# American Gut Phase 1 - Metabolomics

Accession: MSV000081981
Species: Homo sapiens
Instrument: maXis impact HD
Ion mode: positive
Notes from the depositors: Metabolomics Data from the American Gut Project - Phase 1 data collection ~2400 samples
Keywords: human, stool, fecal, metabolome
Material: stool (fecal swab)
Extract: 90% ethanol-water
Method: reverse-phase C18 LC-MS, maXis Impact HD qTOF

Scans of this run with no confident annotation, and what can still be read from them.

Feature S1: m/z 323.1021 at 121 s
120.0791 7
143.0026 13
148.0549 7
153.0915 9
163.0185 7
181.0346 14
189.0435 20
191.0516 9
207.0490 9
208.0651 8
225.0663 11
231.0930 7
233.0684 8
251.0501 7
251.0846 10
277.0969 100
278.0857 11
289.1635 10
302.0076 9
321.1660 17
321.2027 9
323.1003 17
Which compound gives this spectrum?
Tentative composition C18H15N2O4+.
Peaks: 225.0663 C13H9N2O2+ (C5H6O2 lost); 277.0969 C17H13N2O2+ (CH2O2 lost); 323.1003 precursor

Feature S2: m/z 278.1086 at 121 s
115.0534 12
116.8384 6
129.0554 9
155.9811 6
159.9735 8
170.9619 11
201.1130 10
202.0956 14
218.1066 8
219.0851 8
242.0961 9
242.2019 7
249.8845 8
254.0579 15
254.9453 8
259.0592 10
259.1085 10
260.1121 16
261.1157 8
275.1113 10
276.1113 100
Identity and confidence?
Unassigned.

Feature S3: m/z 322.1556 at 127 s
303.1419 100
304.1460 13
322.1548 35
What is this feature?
Tentative composition C19H20N3O2+. A better scan would help confirm this.

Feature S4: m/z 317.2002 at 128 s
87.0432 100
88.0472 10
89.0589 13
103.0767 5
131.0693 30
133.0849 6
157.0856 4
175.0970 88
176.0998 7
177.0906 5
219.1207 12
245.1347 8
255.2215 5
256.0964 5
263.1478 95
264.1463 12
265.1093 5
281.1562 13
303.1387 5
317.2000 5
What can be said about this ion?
Low-mass fragments fit 89.0589 C4H9O2+, 87.0432 C4H7O2+.

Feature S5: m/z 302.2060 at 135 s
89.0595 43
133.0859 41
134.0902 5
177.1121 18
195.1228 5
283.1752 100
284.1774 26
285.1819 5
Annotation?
Likely magnesium adduct ion: MgC16H31O2Na+.

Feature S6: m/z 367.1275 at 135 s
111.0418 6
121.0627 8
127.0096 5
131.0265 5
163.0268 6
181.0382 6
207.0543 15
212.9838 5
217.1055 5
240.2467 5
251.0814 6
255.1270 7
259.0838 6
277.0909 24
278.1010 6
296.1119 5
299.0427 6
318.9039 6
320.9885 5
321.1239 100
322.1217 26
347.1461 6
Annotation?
Tentative composition C20H19N2O5+. A better scan would help confirm this.
Peaks: 207.0543 C13H7N2O+; 251.0814 C15H11N2O2+; 278.1010 C14H16NO5+ (C6H3N lost); 321.1239 C19H17N2O3+ (CH2O2 lost)

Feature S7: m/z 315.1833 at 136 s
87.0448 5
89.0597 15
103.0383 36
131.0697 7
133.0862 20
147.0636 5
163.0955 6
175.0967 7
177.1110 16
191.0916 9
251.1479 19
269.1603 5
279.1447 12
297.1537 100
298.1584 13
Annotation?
Likely magnesium adduct ion: MgC15H31O3S+.

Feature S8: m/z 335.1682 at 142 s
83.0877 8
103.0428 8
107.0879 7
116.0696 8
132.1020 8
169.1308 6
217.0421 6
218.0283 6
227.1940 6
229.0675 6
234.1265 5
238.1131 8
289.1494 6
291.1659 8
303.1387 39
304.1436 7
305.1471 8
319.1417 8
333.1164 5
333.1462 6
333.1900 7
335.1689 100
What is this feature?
Low-mass fragments fit 132.1020 C6H14NO2+, 116.0696 C5H10NO2+.

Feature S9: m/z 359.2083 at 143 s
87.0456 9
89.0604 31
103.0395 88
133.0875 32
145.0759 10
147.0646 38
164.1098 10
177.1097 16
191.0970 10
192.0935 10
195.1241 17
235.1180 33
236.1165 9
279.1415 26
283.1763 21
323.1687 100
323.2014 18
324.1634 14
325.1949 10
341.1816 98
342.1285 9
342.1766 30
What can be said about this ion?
Low-mass fragments fit 145.0759 C9H9N2+, 103.0395 C4H7O3+, 89.0604 C4H9O2+. Possible markers: 89.0604 (polyethylene glycol unit).

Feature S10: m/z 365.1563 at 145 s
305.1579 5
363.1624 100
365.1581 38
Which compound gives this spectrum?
Tentative composition C14H30KO8+. Another ion of the same compound would help confirm this. Some main peaks are unassigned, so the spectrum may be mixed.

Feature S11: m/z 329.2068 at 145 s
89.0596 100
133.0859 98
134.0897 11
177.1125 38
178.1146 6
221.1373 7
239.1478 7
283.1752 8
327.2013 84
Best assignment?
Low-mass fragments fit 89.0596 C4H9O2+. Possible markers: 89.0596 (polyethylene glycol unit).

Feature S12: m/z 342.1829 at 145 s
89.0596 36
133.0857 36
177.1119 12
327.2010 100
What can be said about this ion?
Likely magnesium adduct ion: MgC18H28N3S+.

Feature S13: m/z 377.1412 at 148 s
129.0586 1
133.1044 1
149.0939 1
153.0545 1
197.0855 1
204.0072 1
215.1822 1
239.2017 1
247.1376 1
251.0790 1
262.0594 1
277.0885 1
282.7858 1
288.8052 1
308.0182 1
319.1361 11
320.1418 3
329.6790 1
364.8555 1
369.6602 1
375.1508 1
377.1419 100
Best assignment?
Tentative composition C14H26NaO10+. A better scan would help confirm this.
Peaks: 149.0939 C8H14NaO+; 153.0545 C8H9O3+; 277.0885 C9H18NaO8+; 319.1361 C12H24NaO8+ (C2H2O2 lost); 377.1419 precursor

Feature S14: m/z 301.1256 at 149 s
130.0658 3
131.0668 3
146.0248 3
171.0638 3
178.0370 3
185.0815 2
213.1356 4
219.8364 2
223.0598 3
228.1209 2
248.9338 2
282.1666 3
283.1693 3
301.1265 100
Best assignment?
Tentative composition C12H22NaO7+. Another ion of the same compound would help confirm this.

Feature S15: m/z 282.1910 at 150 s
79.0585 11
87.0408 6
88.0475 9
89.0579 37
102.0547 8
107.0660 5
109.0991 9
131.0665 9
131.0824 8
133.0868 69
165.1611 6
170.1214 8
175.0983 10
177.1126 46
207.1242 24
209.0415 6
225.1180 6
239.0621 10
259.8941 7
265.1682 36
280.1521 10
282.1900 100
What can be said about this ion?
Ion formula C12H28NO6+; adduct and structure open.
